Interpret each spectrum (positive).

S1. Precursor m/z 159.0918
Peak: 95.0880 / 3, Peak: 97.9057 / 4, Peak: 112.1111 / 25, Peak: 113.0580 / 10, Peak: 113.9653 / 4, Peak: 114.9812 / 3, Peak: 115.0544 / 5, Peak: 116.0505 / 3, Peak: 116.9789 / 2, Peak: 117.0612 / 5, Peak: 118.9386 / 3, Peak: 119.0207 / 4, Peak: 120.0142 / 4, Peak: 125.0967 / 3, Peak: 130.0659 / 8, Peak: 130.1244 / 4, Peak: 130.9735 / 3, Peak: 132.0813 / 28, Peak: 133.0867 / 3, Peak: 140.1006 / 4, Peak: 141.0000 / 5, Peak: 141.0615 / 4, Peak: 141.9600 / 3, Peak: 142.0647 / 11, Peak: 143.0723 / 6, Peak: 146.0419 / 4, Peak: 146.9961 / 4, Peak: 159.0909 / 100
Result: Composition C10H11N2+; not identified further. A better scan would help confirm this. It comes off at 1.4 min.

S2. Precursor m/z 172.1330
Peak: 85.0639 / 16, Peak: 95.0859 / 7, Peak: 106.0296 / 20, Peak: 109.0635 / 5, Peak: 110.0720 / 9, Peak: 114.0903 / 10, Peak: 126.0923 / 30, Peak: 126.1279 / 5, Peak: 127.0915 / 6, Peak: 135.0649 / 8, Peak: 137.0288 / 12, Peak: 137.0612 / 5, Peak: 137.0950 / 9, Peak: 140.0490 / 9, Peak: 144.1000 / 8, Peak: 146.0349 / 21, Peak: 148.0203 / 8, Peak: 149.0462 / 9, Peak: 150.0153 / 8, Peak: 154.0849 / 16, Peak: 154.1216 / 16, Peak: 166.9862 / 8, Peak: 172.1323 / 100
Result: C9H18NO2+; most likely C9H17NO2 as [M+H]+. No structure assigned. It comes off at 1.5 min.

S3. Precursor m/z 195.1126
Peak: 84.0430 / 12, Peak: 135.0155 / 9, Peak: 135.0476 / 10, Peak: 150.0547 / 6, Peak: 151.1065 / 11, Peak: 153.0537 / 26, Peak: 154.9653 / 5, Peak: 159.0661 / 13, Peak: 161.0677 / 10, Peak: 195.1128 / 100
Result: Ion formula probably C10H15N2O2+. A better scan would help confirm this. It comes off at 1.5 min.

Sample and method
Source: Homo sapiens
Mass spectrometer: maXis 4G
Study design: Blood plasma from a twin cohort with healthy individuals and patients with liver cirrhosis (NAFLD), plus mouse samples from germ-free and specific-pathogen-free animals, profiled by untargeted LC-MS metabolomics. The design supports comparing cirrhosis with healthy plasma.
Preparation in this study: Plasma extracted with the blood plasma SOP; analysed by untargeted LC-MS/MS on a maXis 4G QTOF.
Clinical group: liver cirrhosis
Material: blood plasma
Study: Nobel twin study blood plasma
Tags: blood, serum, twins, NAFLD, Cirrhosis
